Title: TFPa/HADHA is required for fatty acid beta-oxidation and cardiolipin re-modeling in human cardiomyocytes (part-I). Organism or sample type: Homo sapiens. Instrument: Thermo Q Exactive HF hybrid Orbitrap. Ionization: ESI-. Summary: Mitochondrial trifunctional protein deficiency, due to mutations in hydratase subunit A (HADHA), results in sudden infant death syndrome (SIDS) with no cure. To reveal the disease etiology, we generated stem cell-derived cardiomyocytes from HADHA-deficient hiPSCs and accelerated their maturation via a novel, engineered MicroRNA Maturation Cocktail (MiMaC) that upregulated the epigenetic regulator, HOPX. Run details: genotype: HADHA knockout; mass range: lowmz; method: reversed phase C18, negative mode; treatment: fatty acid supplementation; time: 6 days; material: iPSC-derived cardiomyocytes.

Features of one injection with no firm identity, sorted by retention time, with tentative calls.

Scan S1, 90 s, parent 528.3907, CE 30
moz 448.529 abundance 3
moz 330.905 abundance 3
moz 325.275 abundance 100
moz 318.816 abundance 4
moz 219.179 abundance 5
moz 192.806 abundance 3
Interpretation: Ranked ion formulas (unconfirmed): C29H54NO7- 0.74. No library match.

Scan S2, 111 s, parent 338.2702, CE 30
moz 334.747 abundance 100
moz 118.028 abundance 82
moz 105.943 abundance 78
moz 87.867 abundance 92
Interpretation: Tentative composition C20H36NO3-. Much of the strong signal is not assigned to this ion.

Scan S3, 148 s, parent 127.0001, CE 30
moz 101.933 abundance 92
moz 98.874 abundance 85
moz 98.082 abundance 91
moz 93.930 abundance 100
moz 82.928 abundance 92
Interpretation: Likely inorganic or metal-containing ion. Confidence 0.65.

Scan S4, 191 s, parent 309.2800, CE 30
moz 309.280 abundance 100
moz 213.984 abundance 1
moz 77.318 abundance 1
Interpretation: Ion formula C20H37O2-; adduct and structure open. A better scan would help confirm this.

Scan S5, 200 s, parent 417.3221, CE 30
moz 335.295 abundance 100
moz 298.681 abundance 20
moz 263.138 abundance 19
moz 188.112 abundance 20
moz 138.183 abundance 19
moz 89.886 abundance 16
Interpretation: Ranked ion formulas (unconfirmed): C23H45O6- 0.09. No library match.

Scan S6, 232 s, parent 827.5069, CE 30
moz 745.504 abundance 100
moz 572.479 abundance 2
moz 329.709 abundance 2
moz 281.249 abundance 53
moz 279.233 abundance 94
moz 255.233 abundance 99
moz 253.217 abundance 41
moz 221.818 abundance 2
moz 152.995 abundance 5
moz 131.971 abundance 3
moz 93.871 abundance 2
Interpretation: Formula: undetermined. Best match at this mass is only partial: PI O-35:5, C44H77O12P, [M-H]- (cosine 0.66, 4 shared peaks).

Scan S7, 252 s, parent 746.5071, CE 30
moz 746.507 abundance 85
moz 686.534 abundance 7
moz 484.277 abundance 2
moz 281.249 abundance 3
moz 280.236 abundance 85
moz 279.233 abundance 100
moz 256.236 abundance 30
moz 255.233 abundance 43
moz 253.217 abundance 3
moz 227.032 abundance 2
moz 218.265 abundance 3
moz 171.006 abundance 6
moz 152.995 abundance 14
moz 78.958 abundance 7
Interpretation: Tentative composition C40H74O10P-.

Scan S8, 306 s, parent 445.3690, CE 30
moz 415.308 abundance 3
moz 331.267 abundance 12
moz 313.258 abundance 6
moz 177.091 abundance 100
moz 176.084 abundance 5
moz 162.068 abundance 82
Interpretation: Ranked ion formulas (unconfirmed): C23H50N4O2P- 0.31. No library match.

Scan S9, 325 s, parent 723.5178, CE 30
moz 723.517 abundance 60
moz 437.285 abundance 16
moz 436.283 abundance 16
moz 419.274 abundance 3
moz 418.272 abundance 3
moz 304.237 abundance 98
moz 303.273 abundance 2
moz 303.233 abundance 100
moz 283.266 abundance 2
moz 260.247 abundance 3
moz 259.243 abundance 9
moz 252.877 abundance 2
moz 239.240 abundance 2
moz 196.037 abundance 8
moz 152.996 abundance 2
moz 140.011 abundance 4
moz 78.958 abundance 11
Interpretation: Ion formula C41H73NO7P-; adduct and structure open. What was isolated is the M+1 isotope of that ion.

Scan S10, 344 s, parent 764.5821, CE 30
moz 704.561 abundance 49 label C39H79NO7P-
moz 466.333 abundance 7
moz 448.320 abundance 2
moz 255.233 abundance 100 label C16H31O2-
Interpretation: C41H83NO9P-; most likely C40H82NO7P as [M+HCOO]-. No structure assigned. Confidence 0.98.

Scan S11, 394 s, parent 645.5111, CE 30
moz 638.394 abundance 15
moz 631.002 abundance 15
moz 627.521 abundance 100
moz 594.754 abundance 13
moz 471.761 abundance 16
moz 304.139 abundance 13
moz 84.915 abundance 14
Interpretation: Likely inorganic or metal-containing ion. Confidence 0.65.

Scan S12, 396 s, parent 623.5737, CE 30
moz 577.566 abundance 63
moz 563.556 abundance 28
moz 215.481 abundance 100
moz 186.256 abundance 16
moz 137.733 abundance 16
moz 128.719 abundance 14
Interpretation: Ion formula C38H75N2O4-; adduct and structure open. A better scan would help confirm this. Much of the strong signal is not assigned to this ion.

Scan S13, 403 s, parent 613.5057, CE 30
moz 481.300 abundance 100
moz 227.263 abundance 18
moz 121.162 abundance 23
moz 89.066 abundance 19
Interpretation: Tentative composition C36H69O7-. Much of the strong signal is not assigned to this ion.

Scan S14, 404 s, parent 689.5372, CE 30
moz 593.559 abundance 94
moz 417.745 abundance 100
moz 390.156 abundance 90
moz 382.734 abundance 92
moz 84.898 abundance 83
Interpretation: Likely inorganic or metal-containing ion. Confidence 0.65.

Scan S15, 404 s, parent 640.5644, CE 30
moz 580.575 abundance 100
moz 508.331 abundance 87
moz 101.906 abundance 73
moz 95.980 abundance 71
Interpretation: Likely inorganic or metal-containing ion. Confidence 0.65. The spectrum may be mixed.

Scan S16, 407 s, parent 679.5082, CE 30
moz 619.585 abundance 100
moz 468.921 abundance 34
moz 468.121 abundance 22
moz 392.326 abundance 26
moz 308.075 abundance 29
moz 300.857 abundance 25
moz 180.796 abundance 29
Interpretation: Likely inorganic or metal-containing ion. Confidence 0.65. The spectrum may be mixed.

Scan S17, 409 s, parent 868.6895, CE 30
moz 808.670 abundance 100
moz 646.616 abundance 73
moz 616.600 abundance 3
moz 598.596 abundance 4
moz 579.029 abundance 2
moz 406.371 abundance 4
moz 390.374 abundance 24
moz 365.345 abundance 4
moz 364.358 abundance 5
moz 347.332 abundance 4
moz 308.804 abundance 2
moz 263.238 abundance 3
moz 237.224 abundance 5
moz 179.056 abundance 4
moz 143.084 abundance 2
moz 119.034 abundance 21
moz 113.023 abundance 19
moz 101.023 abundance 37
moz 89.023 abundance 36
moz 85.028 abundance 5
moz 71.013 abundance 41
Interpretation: Ion formula C50H94NO10-; adduct and structure open.

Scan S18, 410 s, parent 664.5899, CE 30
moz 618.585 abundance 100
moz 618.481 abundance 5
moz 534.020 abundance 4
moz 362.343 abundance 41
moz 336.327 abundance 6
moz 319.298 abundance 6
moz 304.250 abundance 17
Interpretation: Ion formula C41H78NO5-; adduct and structure open.

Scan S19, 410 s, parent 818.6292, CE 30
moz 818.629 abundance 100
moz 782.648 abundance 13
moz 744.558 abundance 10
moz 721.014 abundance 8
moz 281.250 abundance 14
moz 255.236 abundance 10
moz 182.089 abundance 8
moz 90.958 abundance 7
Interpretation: Tentative composition C45H89NO9P-.

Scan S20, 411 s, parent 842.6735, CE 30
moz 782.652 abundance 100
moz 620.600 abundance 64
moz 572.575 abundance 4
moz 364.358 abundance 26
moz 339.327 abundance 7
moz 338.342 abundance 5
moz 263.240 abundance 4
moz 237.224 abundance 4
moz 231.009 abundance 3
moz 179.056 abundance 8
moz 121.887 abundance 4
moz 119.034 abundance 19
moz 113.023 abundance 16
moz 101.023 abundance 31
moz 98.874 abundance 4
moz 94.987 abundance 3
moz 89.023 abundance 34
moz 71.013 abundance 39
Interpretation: C48H92NO10-; most likely C46H89NO8 as [M+CH3COO]-. No structure assigned.

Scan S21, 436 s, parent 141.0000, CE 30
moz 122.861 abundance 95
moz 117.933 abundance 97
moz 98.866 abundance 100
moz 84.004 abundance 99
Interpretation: Likely inorganic or metal-containing ion. Confidence 0.65. The spectrum may be mixed.

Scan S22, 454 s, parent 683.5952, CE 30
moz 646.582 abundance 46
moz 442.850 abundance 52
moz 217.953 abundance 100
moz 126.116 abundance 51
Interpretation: Likely inorganic or metal-containing ion. Confidence 0.65.
